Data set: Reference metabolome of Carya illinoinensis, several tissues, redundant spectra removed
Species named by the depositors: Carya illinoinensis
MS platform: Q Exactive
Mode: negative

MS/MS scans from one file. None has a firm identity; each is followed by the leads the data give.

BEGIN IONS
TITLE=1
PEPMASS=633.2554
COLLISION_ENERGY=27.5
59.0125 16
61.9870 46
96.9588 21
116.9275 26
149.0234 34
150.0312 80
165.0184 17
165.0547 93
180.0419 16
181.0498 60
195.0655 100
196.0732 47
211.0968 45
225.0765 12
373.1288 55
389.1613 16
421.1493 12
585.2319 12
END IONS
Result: Fragments with one fitting formula: 150.0312 C6H4N3O2-.

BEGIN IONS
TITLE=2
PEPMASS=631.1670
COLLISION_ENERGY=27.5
59.0125 8
61.9870 6
71.0125 6
89.0232 5
125.0235 5
175.0391 4
185.0235 5
201.0192 6
203.0342 8 C11H7O4-
209.1177 5 C12H17O3-
229.0138 12
231.0293 7 C12H7O5-
249.0394 6
257.0089 11
275.0197 47 C13H7O7-
300.9987 100
302.0023 6
631.1675 45 C30H31O15- (precursor)
END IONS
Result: Likely formula C30H32O15 ([M-H]-, ion C30H31O15-). (p = 0.70)

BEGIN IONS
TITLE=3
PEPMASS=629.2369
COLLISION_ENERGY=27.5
61.9870 5
149.0234 9
164.0469 10
175.0028 14
190.0264 46 C10H6O4-•
205.0499 51 C11H9O4-
223.0605 15 C11H11O5-
341.0656 6 C12H18ClO9-
487.1019 5 C21H24ClO11-
593.2599 100 C30H41O12- loss of HCl
594.2634 18
END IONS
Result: Best ion formula, uncertain: C30H42ClO12-. (p = 0.53)

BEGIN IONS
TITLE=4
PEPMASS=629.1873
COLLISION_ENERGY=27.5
151.0027 6
178.9979 4
243.0294 11 C13H7O5-
255.0295 22
271.0247 57
272.0297 7
300.0273 100 C15H8O7-•
301.0343 30
463.0881 12 C21H19O12-
629.1873 68 C31H33O14- (precursor)
END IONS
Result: [M-H]- of C31H34O14; a weak lead is Cypellogin A, CC(C)(O)C1CC=C(C(=O)OCC2OC(Oc3c(-c4ccc(O)c(O)c4)oc4cc(O)cc(O)c4c3=O)C(O)C(O)C2O)CC1 or something close to it. Class: Flavonoids. (p = 0.64).
Chance of each structure for C31H34O14 [M-H]-: Cypellogin A, CC(C)(O)C1CC=C(C(=O)OCC2OC(Oc3c(-c4ccc(O)c(O)c4)oc4cc(O)cc(O)c4c3=O)C(O)C(O)C2O)CC1: 0.64; none of these: 0.36

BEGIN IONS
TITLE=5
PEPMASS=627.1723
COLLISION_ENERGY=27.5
59.0124 10
108.0205 10
109.0284 10
123.0441 13
145.0285 11
151.0389 17
177.0184 49
189.0185 19
217.0135 16
259.0607 18 C14H11O5-
270.0529 10 C15H10O5-•
301.0715 100 C16H13O6-
302.0745 8
313.0713 70 C17H13O6-
323.0558 30 C18H11O6-
341.0663 38 C18H13O7-
447.1085 42 C25H19O8-
465.1185 44 C25H21O9-
END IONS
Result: Likely formula C31H32O14 ([M-H]-, ion C31H31O14-). (p = 0.77).
Chance of each structure for C31H32O14 [M-H]-: COc1cc(C2CC(=O)Oc3c4c(cc(OC5OC(CO)C(O)C(O)C5O)c32)OC(c2ccc(O)c(O)c2)C(O)C4)ccc1O: 0.15; none of these: 0.85

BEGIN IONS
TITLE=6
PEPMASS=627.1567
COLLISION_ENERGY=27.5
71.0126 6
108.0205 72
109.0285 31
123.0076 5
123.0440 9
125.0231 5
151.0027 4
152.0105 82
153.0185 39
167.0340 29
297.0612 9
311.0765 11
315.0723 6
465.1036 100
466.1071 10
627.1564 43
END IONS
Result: Neutral losses: C6H10O5 to 465.1036. Fragments with one fitting formula: 108.0205 C4H2N3O-.

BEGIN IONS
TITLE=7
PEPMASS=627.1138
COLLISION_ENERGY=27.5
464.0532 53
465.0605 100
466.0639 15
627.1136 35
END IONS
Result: Best ion formula, uncertain: C33H23O13-.

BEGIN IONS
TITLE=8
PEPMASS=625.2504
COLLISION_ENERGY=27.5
59.0125 61
61.9870 12
135.0440 5
151.0029 5
174.0312 7
175.0391 19
207.1382 7
209.1178 7 C12H17O3-
225.1490 12 C13H21O3-
227.1283 46 C12H19O4-
269.1395 12 C14H21O5-
287.1499 100 C14H23O6-
288.1538 8
329.1602 6 C16H25O7-
359.1713 7 C17H27O8-
389.1815 29 C18H29O9-
449.2025 70 C20H33O11-
450.2066 9
END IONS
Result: Best ion formula, uncertain: C30H41O14-. (p = 0.80)

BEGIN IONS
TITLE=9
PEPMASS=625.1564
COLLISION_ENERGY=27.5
59.0126 6
61.9870 15
121.0285 6
165.0184 17
209.1177 4 C12H17O3-
271.0248 31
299.0195 47
300.0265 13
314.0429 60 C16H10O7-•
315.0506 65 C16H11O7-
316.0539 4
327.0504 4 C17H11O7-
461.1088 100 C22H21O11-
462.1114 11
625.1576 11 C31H29O14- (precursor)
END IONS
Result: Best ion formula, uncertain: C31H29O14-. (p = 0.84)

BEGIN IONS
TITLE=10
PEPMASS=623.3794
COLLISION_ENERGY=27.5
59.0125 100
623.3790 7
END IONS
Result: Composition C34H55O10-; not identified further.

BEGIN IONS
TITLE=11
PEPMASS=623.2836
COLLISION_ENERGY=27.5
59.0125 9
61.9870 13
71.0125 8
78.9577 100
83.0490 8
96.9683 8
152.9948 56
175.0030 8
190.0264 24 C10H6O4-•
205.0500 22 C11H9O4-
209.1176 94 C12H17O3-
227.1283 11 C12H19O4-
359.0552 9
363.1211 29 C15H24O8P-
381.1314 9 C15H26O9P-
395.1474 9 C16H28O9P-
563.3074 9
591.2576 42 C27H44O12P- loss of CH4O
END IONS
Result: Composition C28H48O13P-; not identified further. (p = 0.97)

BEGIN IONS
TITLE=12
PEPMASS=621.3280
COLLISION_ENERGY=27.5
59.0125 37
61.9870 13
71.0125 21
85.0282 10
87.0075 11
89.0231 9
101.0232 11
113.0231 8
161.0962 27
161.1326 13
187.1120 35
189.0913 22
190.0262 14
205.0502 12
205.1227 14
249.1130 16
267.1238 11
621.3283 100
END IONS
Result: No annotation.

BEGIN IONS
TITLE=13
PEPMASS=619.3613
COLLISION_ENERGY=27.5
78.9578 100
96.9684 8
152.9949 60
209.1176 28 C12H17O3-
227.1287 7 C12H19O4-
255.2327 87 C16H31O2-
256.2362 9
363.1210 14 C15H24O8P-
391.2251 26 C19H36O6P-
409.2355 14 C19H38O7P-
619.3612 48 C31H56O10P- (precursor)
END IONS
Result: Composition C31H56O10P-; not identified further. Class: Glycerophospholipids. (p = 0.98)

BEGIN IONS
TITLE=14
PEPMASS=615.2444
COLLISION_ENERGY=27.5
61.9870 7
137.0235 16
165.0184 100
179.0342 26 C9H7O4-
180.0420 62
194.0576 6
195.0656 75 C10H11O4-
210.0528 12 C10H10O5-•
225.0763 65 C11H13O5-
328.1317 6
329.1027 5 C18H17O6-
341.1025 5 C19H17O6-
344.1264 6
359.1500 17 C20H23O6-
371.1497 13 C21H23O6-
537.2094 5
567.2232 39 C31H35O10- loss of CH4O2
568.2277 7
END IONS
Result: Likely formula C32H40O12 ([M-H]-, ion C32H39O12-). (p = 0.99).
Chance of each structure for C32H40O12 [M-H]-: COc1cc(C(O)C(CO)Oc2c(OC)cc(C3Oc4c(OC)cc(CCCO)cc4C3CO)cc2OC)cc(OC)c1O (in silico): 0.14; none of these: 0.86

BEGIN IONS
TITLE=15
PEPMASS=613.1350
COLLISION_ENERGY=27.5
59.0119 9
61.9864 21
109.0283 34
123.0440 14
151.0390 10
161.0235 23
177.0182 10
189.0185 16
215.0343 13 C12H7O4-
217.0136 14
242.0216 9
341.0663 35 C18H13O7-
393.0613 33 C21H13O8-
451.1021 10
503.0982 100 C27H19O10-
504.1014 16
550.2371 11
613.1339 30 C33H25O12- (precursor)
END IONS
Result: Best ion formula, uncertain: C33H25O12-. (p = 0.89)
